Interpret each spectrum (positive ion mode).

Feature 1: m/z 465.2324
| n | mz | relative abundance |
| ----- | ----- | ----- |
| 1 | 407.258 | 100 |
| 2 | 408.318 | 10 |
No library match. No confident formula. Retention time: 45.0 min. CE 35.

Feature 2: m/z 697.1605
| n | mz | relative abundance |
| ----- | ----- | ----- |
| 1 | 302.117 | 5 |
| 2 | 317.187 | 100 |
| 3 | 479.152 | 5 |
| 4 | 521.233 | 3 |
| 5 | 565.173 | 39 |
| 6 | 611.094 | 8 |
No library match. Ranked ion formulas (unconfirmed): C22H39N2O19P2+, score 0.09. Retention time: 45.6 min. CE 35.

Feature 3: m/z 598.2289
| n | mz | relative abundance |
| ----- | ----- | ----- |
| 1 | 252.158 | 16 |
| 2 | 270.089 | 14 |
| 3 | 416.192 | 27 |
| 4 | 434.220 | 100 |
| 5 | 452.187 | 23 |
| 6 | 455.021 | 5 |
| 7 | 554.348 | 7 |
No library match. No confident formula. Retention time: 48.6 min. CE 35.

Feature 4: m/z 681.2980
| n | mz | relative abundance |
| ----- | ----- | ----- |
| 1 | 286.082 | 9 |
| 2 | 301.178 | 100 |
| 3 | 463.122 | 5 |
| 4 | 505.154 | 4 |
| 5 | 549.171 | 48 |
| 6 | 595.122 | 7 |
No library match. Ranked ion formulas (unconfirmed): C31H45N4O13+, score 0.09. The spectrum may be mixed. Retention time: 49.4 min. CE 35.

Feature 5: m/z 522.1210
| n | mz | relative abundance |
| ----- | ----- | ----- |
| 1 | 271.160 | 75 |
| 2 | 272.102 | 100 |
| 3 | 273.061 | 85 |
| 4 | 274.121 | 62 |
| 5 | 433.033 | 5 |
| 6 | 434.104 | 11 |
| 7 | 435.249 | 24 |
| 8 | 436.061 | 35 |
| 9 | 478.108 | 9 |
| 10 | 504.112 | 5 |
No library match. Ranked ion formulas (unconfirmed): C19H28N3O10S2+, score 0.11. The spectrum may be mixed. Retention time: 50.6 min. CE 35.

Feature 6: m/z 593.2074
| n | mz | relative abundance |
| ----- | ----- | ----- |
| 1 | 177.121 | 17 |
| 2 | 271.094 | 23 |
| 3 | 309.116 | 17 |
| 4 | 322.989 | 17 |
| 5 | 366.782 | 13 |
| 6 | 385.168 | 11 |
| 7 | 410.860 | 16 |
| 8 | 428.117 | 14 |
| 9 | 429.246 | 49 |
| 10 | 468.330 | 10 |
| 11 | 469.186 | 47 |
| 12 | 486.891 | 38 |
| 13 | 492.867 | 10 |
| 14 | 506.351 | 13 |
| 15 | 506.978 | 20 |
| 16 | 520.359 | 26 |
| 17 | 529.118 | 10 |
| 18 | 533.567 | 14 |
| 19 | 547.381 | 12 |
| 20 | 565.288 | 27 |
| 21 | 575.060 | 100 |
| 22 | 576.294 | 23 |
Tentative composition C25H37O16+. This ion alone may not settle the call. Much of the strong signal is not assigned to this ion. Retention time: 51.6 min. CE 35.

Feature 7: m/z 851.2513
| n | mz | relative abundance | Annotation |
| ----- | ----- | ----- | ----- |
| 1 | 270.970 | 79 | C7H4NaO10+ |
| 2 | 433.036 | 8 |  |
| 3 | 475.039 | 4 |  |
| 4 | 519.120 | 100 | C33H20NaO5+ |
| 5 | 520.393 | 4 |  |
| 6 | 521.260 | 3 |  |
| 7 | 603.368 | 9 |  |
| 8 | 833.202 | 27 |  |
Tentative composition C44H44NaO16+. Estimated probability 0.78. Retention time: 53.7 min. CE 35.

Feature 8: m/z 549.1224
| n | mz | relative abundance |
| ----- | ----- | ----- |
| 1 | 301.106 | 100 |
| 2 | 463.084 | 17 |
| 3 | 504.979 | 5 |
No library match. Ranked ion formulas (unconfirmed): C23H26NaO14+, score 0.26. Retention time: 53.7 min. CE 35.

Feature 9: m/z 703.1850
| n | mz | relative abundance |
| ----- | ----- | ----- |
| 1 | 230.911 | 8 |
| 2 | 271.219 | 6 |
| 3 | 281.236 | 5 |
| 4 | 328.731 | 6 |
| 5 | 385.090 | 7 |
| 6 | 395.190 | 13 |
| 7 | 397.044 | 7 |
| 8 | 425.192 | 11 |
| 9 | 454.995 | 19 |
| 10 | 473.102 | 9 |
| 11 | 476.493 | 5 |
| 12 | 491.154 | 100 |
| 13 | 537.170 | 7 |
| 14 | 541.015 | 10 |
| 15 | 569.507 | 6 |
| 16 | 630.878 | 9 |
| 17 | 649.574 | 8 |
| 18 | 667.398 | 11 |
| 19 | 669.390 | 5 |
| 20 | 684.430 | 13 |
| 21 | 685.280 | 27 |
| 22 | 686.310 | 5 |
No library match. No confident formula. Retention time: 60.3 min. CE 35.

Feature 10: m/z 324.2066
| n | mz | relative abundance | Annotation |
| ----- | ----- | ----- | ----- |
| 1 | 212.135 | 3 |  |
| 2 | 268.183 | 100 | C19H24O+• |
Tentative composition C20H26N3O+. Estimated probability 0.89. Retention time: 63.4 min. CE 35.

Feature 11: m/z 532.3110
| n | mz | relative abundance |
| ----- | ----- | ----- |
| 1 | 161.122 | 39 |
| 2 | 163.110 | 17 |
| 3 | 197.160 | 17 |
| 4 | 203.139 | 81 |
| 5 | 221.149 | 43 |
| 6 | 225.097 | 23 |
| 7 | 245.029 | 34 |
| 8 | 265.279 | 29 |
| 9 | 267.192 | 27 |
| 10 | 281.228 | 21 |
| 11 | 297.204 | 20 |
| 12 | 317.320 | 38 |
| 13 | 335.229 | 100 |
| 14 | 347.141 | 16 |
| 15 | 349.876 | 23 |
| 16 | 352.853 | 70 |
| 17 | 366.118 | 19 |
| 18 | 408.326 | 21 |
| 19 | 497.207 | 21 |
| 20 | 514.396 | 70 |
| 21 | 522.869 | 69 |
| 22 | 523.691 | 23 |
Tentative composition C26H46NO10+. Much of the strong signal is not assigned to this ion. Retention time: 65.0 min. CE 35.

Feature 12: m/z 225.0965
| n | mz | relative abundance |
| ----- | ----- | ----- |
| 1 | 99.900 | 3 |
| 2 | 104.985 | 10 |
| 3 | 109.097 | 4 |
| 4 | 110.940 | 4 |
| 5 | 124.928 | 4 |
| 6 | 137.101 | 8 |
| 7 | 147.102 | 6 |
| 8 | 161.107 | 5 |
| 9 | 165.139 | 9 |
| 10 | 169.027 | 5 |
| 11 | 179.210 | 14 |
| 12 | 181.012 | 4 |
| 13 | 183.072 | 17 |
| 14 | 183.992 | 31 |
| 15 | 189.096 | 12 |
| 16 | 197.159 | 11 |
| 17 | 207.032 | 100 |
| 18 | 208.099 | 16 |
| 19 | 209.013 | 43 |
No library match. No confident formula. Retention time: 65.2 min. CE 35.

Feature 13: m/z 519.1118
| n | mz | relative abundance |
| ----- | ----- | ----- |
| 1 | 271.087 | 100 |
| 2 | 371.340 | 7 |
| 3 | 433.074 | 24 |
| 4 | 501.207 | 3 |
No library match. Ranked ion formulas (unconfirmed): C17H28O16P+, score 0.28. The spectrum may be mixed. Retention time: 66.0 min. CE 35.

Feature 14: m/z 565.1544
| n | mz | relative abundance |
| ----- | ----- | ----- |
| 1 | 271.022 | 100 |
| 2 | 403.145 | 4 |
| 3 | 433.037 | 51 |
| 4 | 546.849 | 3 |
Tentative composition C26H29O14+. A better scan would help confirm this. Retention time: 67.5 min. CE 35.

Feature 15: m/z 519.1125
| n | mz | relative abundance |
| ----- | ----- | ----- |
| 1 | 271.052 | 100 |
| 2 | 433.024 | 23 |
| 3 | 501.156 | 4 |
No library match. Ranked ion formulas (unconfirmed): C22H24NaO13+, score 0.10. The spectrum may be mixed. Retention time: 68.5 min. CE 35.

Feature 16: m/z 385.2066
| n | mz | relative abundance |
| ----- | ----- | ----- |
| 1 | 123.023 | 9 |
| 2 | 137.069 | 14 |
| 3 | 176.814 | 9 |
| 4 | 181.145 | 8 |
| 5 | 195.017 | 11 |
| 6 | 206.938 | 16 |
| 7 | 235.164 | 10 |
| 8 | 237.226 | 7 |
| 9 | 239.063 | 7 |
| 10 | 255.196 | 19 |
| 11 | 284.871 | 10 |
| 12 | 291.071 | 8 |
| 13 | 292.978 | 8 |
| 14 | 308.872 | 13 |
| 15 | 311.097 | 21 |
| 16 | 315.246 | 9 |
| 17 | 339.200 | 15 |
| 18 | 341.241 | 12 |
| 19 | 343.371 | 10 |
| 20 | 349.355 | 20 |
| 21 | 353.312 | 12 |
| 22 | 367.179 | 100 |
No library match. No confident formula. Losses from the precursor: CH2O2 to 339.200. Retention time: 68.5 min. CE 35.

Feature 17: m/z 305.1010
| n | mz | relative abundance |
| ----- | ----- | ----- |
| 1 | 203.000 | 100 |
Tentative composition C16H17O6+. A better scan would help confirm this. Much of the strong signal is not assigned to this ion. Retention time: 69.7 min. CE 35.

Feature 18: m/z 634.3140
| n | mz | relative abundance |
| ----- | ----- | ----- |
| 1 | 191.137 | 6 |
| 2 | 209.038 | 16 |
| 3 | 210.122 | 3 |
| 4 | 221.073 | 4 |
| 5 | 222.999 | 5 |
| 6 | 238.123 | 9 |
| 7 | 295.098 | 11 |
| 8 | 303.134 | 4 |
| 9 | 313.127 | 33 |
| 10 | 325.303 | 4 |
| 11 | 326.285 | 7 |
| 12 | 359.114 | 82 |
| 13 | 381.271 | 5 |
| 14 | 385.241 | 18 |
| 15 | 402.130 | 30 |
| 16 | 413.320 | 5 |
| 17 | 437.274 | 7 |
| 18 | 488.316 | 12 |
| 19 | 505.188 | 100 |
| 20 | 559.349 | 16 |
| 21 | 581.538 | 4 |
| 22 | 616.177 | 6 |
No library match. Ranked ion formulas (unconfirmed): C33H49NO9P+, score 0.41. Retention time: 70.0 min. CE 35.

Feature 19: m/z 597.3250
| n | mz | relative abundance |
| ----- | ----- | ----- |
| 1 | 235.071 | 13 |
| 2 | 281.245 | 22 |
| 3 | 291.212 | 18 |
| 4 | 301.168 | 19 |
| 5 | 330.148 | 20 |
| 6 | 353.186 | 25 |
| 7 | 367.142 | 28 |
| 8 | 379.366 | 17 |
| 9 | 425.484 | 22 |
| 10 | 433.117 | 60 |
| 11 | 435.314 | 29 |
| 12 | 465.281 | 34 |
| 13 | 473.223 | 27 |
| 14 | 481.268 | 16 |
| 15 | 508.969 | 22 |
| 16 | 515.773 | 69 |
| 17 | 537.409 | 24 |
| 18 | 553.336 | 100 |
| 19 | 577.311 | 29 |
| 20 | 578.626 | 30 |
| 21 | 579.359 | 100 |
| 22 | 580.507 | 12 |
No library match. No confident formula. Losses from the precursor: CO2 to 553.336, C5H8O4 to 465.281. Retention time: 70.2 min. CE 35.

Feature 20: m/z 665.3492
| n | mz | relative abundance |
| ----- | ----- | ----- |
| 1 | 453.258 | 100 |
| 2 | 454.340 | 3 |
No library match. Ranked ion formulas (unconfirmed): C30H53N2O14+, score 0.41. Retention time: 76.2 min. CE 35.

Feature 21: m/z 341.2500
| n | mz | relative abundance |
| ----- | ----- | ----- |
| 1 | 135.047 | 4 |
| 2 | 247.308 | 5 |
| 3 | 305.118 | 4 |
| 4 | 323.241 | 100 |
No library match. Ranked ion formulas (unconfirmed): C20H37O2S+, score 0.11. Losses from the precursor: H2O to 323.241. Retention time: 77.6 min. CE 35.

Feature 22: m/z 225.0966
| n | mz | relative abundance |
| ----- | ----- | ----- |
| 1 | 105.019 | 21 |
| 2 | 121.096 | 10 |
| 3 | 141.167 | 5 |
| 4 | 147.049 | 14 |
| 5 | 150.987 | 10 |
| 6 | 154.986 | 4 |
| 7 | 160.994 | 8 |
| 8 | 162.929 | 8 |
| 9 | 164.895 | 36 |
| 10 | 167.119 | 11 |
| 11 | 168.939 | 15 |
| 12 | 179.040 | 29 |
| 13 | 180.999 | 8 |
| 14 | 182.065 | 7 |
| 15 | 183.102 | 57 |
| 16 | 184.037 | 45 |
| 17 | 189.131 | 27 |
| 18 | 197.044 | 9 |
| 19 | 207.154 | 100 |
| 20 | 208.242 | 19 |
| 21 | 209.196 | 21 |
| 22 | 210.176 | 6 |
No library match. No confident formula. Losses from the precursor: C6H6 to 147.049. Retention time: 80.4 min. CE 35.

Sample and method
Listed for the study as a whole: Petroselinum crispum, blank sample
Mass spectrometer: LTQ-FT (Thermo Fisher Scientific)
This injection: tissue: shoot; treatment: greenhouse grown; cultivar: Paramount; organism: Petroselinum crispum
Dataset: LC-MS analysis of parsley
Accession: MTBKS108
